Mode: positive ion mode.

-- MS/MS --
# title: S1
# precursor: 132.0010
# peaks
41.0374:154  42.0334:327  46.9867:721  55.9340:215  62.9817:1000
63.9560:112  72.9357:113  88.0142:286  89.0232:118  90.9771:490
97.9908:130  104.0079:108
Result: Likely inorganic or metal-containing ion. Retention time: 25 s.

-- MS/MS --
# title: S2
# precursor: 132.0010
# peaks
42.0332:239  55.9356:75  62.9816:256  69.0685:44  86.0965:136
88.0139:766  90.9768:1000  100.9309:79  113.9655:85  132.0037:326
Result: Likely inorganic or metal-containing ion. This scan alone may not settle the call. Retention time: 25 s.

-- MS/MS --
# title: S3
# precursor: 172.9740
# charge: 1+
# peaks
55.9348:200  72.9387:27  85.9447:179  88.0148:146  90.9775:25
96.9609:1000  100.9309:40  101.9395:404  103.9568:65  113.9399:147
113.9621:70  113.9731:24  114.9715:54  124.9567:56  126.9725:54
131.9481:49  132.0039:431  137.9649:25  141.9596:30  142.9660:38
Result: Likely inorganic or metal-containing ion. Retention time: 27 s.

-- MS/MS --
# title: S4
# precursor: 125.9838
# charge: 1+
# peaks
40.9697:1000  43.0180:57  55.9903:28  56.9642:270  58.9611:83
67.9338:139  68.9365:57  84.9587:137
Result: Likely inorganic or metal-containing ion. Retention time: 27 s.

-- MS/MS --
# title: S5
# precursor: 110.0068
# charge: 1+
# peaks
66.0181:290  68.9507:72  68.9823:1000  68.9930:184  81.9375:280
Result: Likely inorganic or metal-containing ion. This scan alone may not settle the call. Retention time: 26 s.

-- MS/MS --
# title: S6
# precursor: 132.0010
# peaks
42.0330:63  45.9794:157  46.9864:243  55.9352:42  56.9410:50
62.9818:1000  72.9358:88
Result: Likely inorganic or metal-containing ion. Retention time: 25 s.

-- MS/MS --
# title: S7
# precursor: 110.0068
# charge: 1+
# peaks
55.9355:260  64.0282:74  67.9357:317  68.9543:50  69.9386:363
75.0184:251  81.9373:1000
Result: Likely inorganic or metal-containing ion. Retention time: 26 s.

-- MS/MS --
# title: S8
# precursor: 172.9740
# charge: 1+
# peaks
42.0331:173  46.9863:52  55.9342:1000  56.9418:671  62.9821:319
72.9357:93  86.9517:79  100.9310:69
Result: Likely inorganic or metal-containing ion. Retention time: 25 s.

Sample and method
Sample origin: Penicillium atrosanguineum
Acquired on: 6545 Q-TOF LC/MS
Study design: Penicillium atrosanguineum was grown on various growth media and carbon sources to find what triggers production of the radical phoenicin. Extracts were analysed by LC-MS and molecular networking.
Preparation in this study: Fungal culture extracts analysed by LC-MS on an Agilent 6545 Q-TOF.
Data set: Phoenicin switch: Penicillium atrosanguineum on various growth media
